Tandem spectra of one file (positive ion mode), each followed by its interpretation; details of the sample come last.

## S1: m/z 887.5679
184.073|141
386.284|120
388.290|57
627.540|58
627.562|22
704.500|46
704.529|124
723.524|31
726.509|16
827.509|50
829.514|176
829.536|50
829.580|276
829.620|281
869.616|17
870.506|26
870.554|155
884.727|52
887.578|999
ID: Best ion formula, uncertain: C50H81NO10P+. What was isolated is the M+1 isotope of that ion. RT 5.3 min.

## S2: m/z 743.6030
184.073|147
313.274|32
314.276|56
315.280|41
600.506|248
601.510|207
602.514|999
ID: Likely the lipid SM 37:2;O2 (C42H83N2O6P, [M+H]+). A better scan would help confirm this. RT 6.3 min.
Assigned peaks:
- m/z 184.073 C5H15NO4P+

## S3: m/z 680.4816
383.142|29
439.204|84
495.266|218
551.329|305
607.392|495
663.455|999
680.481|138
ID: [M+NH4]+ of C42H63O4P; best candidate, uncertain: Tris(2,4-di-tert-butylphenyl)phosphate, CC(C)(C)c1ccc(OP(=O)(Oc2ccc(C(C)(C)C)cc2C(C)(C)C)Oc2ccc(C(C)(C)C)cc2C(C)(C)C)c(C(C)(C)C)c1. RT 7.6 min.
Structure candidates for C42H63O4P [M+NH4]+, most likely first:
- Tris(2,4-di-tert-butylphenyl)phosphate, CC(C)(C)c1ccc(OP(=O)(Oc2ccc(C(C)(C)C)cc2C(C)(C)C)Oc2ccc(C(C)(C)C)cc2C(C)(C)C)c(C(C)(C)C)c1 (0.59)
- tris(3,5-ditert-butylphenyl) phosphate, CC(C)(C)c1cc(OP(=O)(Oc2cc(C(C)(C)C)cc(C(C)(C)C)c2)Oc2cc(C(C)(C)C)cc(C(C)(C)C)c2)cc(C(C)(C)C)c1 (0.04)
- something else (0.37)
Assigned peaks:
- m/z 439.204 C26H32O4P+
- m/z 495.266 C30H40O4P+
- m/z 551.329 C34H48O4P+
- m/z 607.392 C38H56O4P+
- m/z 663.455 C42H64O4P+
- m/z 680.481 C42H67NO4P+ (precursor)

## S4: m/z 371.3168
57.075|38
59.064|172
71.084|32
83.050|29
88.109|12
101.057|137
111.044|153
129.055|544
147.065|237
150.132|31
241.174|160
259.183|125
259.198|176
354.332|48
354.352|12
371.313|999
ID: Best ion formula, uncertain: C22H43O4+. This spectrum alone may not be enough to confirm it. RT 3.7 min.
Structure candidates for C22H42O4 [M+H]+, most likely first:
- Di(2-ethylhexyl) adipate, CCCCC(CC)COC(=O)CCCCC(=O)OCC(CC)CCCC (0.33)
- Dioctyl adipate, CCCCCCCCOC(=O)CCCCC(=O)OCCCCCCCC (0.06)
- something else (0.61)
Assigned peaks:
- m/z 83.050 C5H7O+
- m/z 111.044 C6H7O2+
- m/z 129.055 C6H9O3+
- m/z 147.065 C6H11O4+
- m/z 371.313 C22H43O4+ (precursor)

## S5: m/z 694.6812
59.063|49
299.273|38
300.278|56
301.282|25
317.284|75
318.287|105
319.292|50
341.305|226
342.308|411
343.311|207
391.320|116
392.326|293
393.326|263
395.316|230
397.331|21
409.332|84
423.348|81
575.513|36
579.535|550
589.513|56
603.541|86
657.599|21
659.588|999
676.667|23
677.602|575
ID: Likely inorganic or metal-containing ion. A better scan would help confirm this. RT 8.7 min.

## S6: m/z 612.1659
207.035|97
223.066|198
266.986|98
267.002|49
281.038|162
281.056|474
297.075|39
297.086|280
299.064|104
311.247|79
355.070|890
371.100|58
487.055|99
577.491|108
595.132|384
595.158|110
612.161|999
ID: Likely siloxane background ion. RT 5.5 min.

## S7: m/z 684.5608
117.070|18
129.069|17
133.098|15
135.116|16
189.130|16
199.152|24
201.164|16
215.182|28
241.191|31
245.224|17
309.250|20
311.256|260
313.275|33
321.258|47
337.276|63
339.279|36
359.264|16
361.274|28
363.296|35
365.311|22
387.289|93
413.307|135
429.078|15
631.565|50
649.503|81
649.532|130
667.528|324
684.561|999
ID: Low-mass fragments fit 129.069 C10H9+, 117.070 C9H9+. RT 7.4 min.

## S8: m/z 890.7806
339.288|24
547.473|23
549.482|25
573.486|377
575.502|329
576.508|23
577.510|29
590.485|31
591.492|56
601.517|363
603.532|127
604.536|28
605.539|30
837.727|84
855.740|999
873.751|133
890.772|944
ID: Mass differences fit NH3 to 873.751, H2O + NH3 to 855.740. RT 9.1 min.

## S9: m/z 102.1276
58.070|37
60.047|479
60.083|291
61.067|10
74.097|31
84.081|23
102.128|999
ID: Best ion formula, uncertain: C6H16N+. RT 8.5 min.

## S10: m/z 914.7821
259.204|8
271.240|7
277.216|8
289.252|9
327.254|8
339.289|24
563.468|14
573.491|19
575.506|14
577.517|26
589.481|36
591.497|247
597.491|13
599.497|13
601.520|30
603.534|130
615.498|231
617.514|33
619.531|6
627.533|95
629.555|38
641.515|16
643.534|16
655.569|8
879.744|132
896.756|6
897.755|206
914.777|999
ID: Best ion formula, uncertain: C57H104NO7+. RT 9.5 min.
Assigned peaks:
- m/z 339.289 C21H39O3+
- m/z 563.468 C35H63O5+
- m/z 575.506 C37H67O4+
- m/z 577.517 C37H69O4+
- m/z 589.481 C37H65O5+
- m/z 591.497 C37H67O5+
- m/z 597.491 C39H65O4+
- m/z 601.520 C39H69O4+
- m/z 603.534 C39H71O4+
- m/z 615.498 C39H67O5+
- m/z 617.514 C39H69O5+
- m/z 627.533 C41H71O4+
- m/z 641.515 C41H69O5+
- m/z 879.744 C57H99O6+
- m/z 897.755 C57H101O7+
- m/z 914.777 C57H104NO7+ (precursor)

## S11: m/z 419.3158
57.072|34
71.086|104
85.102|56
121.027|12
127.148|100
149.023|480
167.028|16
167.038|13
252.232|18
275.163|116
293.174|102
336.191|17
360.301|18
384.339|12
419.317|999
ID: [M+H]+ of C26H42O4; probably Diisononyl phthalate, CC(C)CCCCCCOC(=O)c1ccccc1C(=O)OCCCCCCC(C)C or a near isomer. Likely class: Benzene and substituted derivatives. RT 4.4 min.
Structure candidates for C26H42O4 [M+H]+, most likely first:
- Diisononyl phthalate, CC(C)CCCCCCOC(=O)c1ccccc1C(=O)OCCCCCCC(C)C (0.76)
- Bis(3,5,5-trimethylhexyl) phthalate, CC(CCOC(=O)c1ccccc1C(=O)OCCC(C)CC(C)(C)C)CC(C)(C)C (0.08)
- something else (0.16)
Assigned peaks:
- m/z 71.086 C5H11+
- m/z 85.102 C6H13+
- m/z 127.148 C9H19+
- m/z 149.023 C8H5O3+
- m/z 275.163 C17H23O3+
- m/z 293.174 C17H25O4+
- m/z 419.317 C26H43O4+ (precursor)

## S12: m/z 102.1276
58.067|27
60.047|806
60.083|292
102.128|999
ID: Best ion formula, uncertain: C6H16N+. RT 4.3 min.

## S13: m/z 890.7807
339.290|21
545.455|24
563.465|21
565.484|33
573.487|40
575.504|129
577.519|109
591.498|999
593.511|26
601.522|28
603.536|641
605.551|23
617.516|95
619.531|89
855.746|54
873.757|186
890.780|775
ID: Best ion formula, uncertain: C55H104NO7+. RT 9.6 min.
Assigned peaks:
- m/z 573.487 C37H65O4+
- m/z 575.504 C37H67O4+
- m/z 577.519 C37H69O4+
- m/z 591.498 C37H67O5+
- m/z 603.536 C39H71O4+
- m/z 617.516 C39H69O5+
- m/z 619.531 C39H71O5+
- m/z 855.746 C55H99O6+
- m/z 873.757 C55H101O7+
- m/z 890.780 C55H104NO7+ (precursor)

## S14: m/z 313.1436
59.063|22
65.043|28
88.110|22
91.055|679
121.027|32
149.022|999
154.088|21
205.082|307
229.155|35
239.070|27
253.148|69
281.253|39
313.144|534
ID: Tentatively Benzyl butyl phthalate, CCCCOC(=O)c1ccccc1C(=O)OCc1ccccc1 or a related isomer (C19H20O4, [M+H]+). This spectrum alone may not be enough to confirm it. RT 4.5 min.
Structure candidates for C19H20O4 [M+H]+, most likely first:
- Benzyl butyl phthalate, CCCCOC(=O)c1ccccc1C(=O)OCc1ccccc1 (0.55)
- something else (0.45)
Assigned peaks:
- m/z 91.055 C7H7+
- m/z 149.022 C8H5O3+
- m/z 313.144 C19H21O4+ (precursor)

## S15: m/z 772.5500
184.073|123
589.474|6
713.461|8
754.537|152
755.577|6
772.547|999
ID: Likely the lipid PC 34:3;O (C42H78NO9P, [M+H]+). Another ion of the same compound would help confirm this. RT 4.4 min.
Assigned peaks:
- m/z 184.073 C5H15NO4P+
- m/z 754.537 C42H77NO8P+
- m/z 772.547 C42H79NO9P+ (precursor)

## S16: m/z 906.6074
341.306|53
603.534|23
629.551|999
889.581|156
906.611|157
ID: A weak lead: PI 38:3, C47H85O13P, [M+NH4]+. RT 6.5 min.
Assigned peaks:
- m/z 341.306 C21H41O3+
- m/z 629.551 C41H73O4+
- m/z 889.581 C47H86O13P+
- m/z 906.611 C47H89NO13P+ (precursor)

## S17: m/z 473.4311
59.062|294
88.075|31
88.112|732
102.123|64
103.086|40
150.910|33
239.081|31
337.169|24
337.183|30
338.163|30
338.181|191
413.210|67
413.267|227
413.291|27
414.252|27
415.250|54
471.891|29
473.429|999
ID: Low-mass fragments fit 103.086 C4H11N2O+, 88.112 C5H14N+. RT 3.3 min.

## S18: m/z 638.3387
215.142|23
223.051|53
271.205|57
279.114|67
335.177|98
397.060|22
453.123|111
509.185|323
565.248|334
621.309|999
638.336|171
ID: Best ion formula, uncertain: C33H54NO7P2+. RT 4.6 min.
Structure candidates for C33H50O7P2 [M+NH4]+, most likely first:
- CC(C)(C)c1ccc(OP2OCC3(CO2)COP(=O)(Oc2ccc(C(C)(C)C)cc2C(C)(C)C)OC3)c(C(C)(C)C)c1 (0.39)
- something else (0.61)
Assigned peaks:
- m/z 223.051 C11H12O3P+
- m/z 271.205 C19H27O+
- m/z 279.114 C15H20O3P+
- m/z 335.177 C19H28O3P+
- m/z 453.123 C21H27O7P2+
- m/z 509.185 C25H35O7P2+
- m/z 565.248 C29H43O7P2+
- m/z 621.309 C33H51O7P2+
- m/z 638.336 C33H54NO7P2+ (precursor)

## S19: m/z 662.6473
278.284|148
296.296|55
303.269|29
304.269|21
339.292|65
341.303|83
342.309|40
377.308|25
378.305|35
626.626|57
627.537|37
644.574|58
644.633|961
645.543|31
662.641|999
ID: A weak lead: Cer 43:2;O2, C43H83NO3, [M+H]+. RT 8.5 min.
Assigned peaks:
- m/z 278.284 C19H36N+
- m/z 296.296 C19H38NO+
- m/z 626.626 C43H80NO+
- m/z 644.633 C43H82NO2+
- m/z 662.641 C43H84NO3+ (precursor)

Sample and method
Source: Homo sapiens
Genotype: GCKR wild-type overexpression
Material: cultured hepatoma cells
Strain: HuH-7 Lok
Treatment: oleic acid 200 uM
Medium: delipidated serum DMEM
Method: positive mode QTOF lipidomics
Time: 24 h
Dataset: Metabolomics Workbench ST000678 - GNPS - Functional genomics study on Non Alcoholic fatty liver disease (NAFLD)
Keywords: Metabolomics Workbench, ST000678, MS analysis
MassIVE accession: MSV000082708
